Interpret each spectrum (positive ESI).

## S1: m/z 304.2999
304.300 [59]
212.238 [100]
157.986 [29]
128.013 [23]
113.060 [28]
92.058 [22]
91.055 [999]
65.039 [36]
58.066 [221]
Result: [M]+ of C21H38N; probably Benzododecinium, CCCCCCCCCCCC[N+](C)(C)Cc1ccccc1 or a near isomer. Class: Benzene and substituted derivatives. (p = 0.79). Elutes at 1633 s.
Assigned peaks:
58.066 C3H8N+
91.055 C7H7+
212.238 C14H30N+ (loss of C7H8)
304.300 C21H38N+ precursor
Ranked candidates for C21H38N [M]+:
Benzododecinium, CCCCCCCCCCCC[N+](C)(C)Cc1ccccc1 0.79
none of these 0.21

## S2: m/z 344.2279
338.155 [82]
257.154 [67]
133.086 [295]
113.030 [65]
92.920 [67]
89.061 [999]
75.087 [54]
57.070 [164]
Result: Tentatively heptaethylene glycol, OCCOCCOCCOCCOCCOCCOCCO (C14H30O8, [M+NH4]+). Class: Organooxygen compounds. (p = 0.66). Elutes at 1635 s.
Assigned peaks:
57.070 C4H9+
89.061 C4H9O2+
133.086 C6H13O3+
Ranked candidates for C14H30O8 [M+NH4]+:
heptaethylene glycol, OCCOCCOCCOCCOCCOCCOCCO 0.66
none of these 0.34

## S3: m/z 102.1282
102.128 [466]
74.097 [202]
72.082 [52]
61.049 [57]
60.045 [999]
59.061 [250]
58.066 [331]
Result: The ion is C6H16N+. Much of the strong signal is not assigned to this ion. Elutes at 1639 s.

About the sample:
Mass spectrometer: Thermo-Fisher Q-Orbitrap MS/MS
Preparation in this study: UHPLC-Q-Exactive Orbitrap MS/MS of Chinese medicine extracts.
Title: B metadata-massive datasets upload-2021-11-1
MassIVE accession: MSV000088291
